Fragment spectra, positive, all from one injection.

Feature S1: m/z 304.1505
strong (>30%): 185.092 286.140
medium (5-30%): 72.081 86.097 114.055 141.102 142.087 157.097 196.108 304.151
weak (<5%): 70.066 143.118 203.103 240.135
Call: Likely Nicotianamine, NC(CCNC(CCN1CCC1C(=O)O)C(=O)O)C(=O)O (C12H21N3O6, [M+H]+). Retention 0.7 min.
Peak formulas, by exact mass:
- 304.151 precursor
- 286.140 C12H20N3O5+ (loss of H2O)
- 240.135 C11H18N3O3+ (loss of CH2O2 + H2O)
- 203.103 C8H15N2O4+ (loss of C4H7NO2)
- 196.108 C9H14N3O2+ (loss of C3H8O4)
- 185.092 C8H13N2O3+ (loss of C4H9NO3)
- 157.097 C7H13N2O2+ (loss of C5H9NO4)
- 143.118 C7H15N2O+ (loss of C5H7NO5)
- 142.087 C7H12NO2+ (loss of C5H10N2O4)
- 141.102 C7H13N2O+ (loss of C5H9NO5)
- 114.055 C5H8NO2+ (loss of C7H14N2O4)
- 86.097 C5H12N+
- 72.081 C4H10N+
- 70.066 C4H8N+
Ranked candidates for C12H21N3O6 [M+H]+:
- Nicotianamine, NC(CCNC(CCN1CCC1C(=O)O)C(=O)O)C(=O)O, p=0.75
- other, p=0.25

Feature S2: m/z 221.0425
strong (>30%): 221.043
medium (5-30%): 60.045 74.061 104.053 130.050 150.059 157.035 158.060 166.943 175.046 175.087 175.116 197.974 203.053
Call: Low-mass fragments fit 130.050 C5H8NO3+, 74.061 C3H8NO+, 60.045 C2H6NO+. Retention 0.8 min.

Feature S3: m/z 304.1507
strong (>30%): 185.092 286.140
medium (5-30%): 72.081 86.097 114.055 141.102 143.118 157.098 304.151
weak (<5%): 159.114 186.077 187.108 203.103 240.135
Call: Likely Nicotianamine, NC(CCNC(CCN1CCC1C(=O)O)C(=O)O)C(=O)O (C12H21N3O6, [M+H]+). Class: Carboxylic acids and derivatives. Retention 0.8 min.
Peak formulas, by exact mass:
- 304.151 precursor
- 286.140 C12H20N3O5+ (loss of H2O)
- 240.135 C11H18N3O3+ (loss of CH2O2 + H2O)
- 203.103 C8H15N2O4+ (loss of C4H7NO2)
- 187.108 C8H15N2O3+ (loss of C4H7NO3)
- 186.077 C8H12NO4+ (loss of C4H10N2O2)
- 185.092 C8H13N2O3+ (loss of C4H9NO3)
- 159.114 C7H15N2O2+ (loss of C5H7NO4)
- 157.098 C7H13N2O2+ (loss of C5H9NO4)
- 143.118 C7H15N2O+ (loss of C5H7NO5)
- 141.102 C7H13N2O+ (loss of C5H9NO5)
- 114.055 C5H8NO2+ (loss of C7H14N2O4)
- 86.097 C5H12N+
- 72.081 C4H10N+
Ranked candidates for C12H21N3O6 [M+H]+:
- Nicotianamine, NC(CCNC(CCN1CCC1C(=O)O)C(=O)O)C(=O)O, p=0.74
- other, p=0.26

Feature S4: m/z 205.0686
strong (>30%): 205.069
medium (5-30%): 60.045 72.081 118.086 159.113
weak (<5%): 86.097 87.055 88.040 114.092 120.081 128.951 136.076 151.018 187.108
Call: Tentative composition C6H14NaO6+. This scan alone may not settle the call. Retention 0.8 min.

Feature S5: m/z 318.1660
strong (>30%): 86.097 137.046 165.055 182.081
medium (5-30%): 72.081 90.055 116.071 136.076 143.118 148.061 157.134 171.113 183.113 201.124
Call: Ion C13H24N3O6+, likely [M+H]+ of C13H23N3O6; structure open. Retention 0.9 min.
Peak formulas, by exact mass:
- 201.124 C9H17N2O3+ (loss of C4H7NO3)
- 183.113 C9H15N2O2+ (loss of C4H9NO4)
- 182.081 C9H12NO3+ (loss of C4H12N2O3)
- 171.113 C8H15N2O2+ (loss of C5H9NO4)
- 165.055 C9H9O3+ (loss of C4H15N3O3)
- 157.134 C8H17N2O+ (loss of C5H7NO5)
- 148.061 C5H10NO4+ (loss of C8H14N2O2)
- 143.118 C7H15N2O+ (loss of C6H9NO5)
- 136.076 C8H10NO+ (loss of C5H14N2O5)
- 116.071 C5H10NO2+
- 90.055 C3H8NO2+
- 86.097 C5H12N+
- 72.081 C4H10N+

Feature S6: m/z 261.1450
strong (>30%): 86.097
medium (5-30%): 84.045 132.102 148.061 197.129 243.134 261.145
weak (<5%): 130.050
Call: [M+H]+ of C11H20N2O5; probably Leu-Glu, CC(C)CC(N)C(=O)NC(CCC(=O)O)C(=O)O or a near isomer. Class: Carboxylic acids and derivatives. Retention 0.9 min.
Peak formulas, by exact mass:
- 261.145 precursor
- 243.134 C11H19N2O4+ (loss of H2O)
- 197.129 C10H17N2O2+ (loss of CH2O2 + H2O)
- 148.061 C5H10NO4+ (loss of C6H11NO)
- 132.102 C6H14NO2+ (loss of C5H7NO3)
- 130.050 C5H8NO3+ (loss of C6H13NO2)
- 86.097 C5H12N+ (loss of C6H9NO5)
- 84.045 C4H6NO+ (loss of C7H15NO4)
Ranked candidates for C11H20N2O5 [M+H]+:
- Leu-Glu, CC(C)CC(N)C(=O)NC(CCC(=O)O)C(=O)O, p=0.86
- other, p=0.14

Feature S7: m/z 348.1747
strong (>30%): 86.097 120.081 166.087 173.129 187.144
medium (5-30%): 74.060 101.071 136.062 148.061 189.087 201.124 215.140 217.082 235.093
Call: Tentative composition C14H26N3O7+. Retention 0.9 min.
Peak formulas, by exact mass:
- 235.093 C8H15N2O6+ (loss of C6H11NO)
- 217.082 C8H13N2O5+ (loss of C6H13NO2)
- 215.140 C10H19N2O3+ (loss of C4H7NO4)
- 201.124 C9H17N2O3+ (loss of C5H9NO4)
- 189.087 C7H13N2O4+ (loss of C7H13NO3)
- 187.144 C9H19N2O2+ (loss of C5H7NO5)
- 173.129 C8H17N2O2+ (loss of C6H9NO5)
- 166.087 C9H12NO2+ (loss of C5H14N2O5)
- 148.061 C5H10NO4+
- 120.081 C8H10N+
- 101.071 C4H9N2O+
- 86.097 C5H12N+
- 74.060 C3H8NO+

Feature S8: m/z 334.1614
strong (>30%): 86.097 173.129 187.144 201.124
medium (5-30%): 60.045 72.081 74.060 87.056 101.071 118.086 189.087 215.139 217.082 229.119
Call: Ion C13H24N3O7+, likely [M+H]+ of C13H23N3O7; structure open. Class: Polypeptides. Retention 1.0 min.
Peak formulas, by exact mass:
- 229.119 C10H17N2O4+ (loss of C3H7NO3)
- 217.082 C8H13N2O5+ (loss of C5H11NO2)
- 215.139 C10H19N2O3+ (loss of C3H5NO4)
- 201.124 C9H17N2O3+ (loss of C4H7NO4)
- 189.087 C7H13N2O4+ (loss of C6H11NO3)
- 187.144 C9H19N2O2+ (loss of C4H5NO5)
- 173.129 C8H17N2O2+ (loss of C5H7NO5)
- 118.086 C5H12NO2+
- 101.071 C4H9N2O+
- 87.056 C3H7N2O+
- 86.097 C5H12N+
- 74.060 C3H8NO+
- 72.081 C4H10N+
- 60.045 C2H6NO+
Ranked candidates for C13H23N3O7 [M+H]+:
- Ser-Leu-Asp, CC(C)CC(NC(=O)C(N)CO)C(=O)NC(CC(=O)O)C(=O)O, p=0.11
- Ser-Ile-Asp, CCC(C)C(NC(=O)C(N)CO)C(=O)NC(CC(=O)O)C(=O)O, p=0.03
- other, p=0.86

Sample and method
MS platform: Q Exactive
Study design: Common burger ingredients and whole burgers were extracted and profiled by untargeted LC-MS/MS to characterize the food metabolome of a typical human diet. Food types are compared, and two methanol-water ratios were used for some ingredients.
This injection: material: Lettuce; method: reverse phase C18, positive ESI, Q Exactive; extract: methanol-water 1:1
Dataset: Burger ingredients common human diet
MassIVE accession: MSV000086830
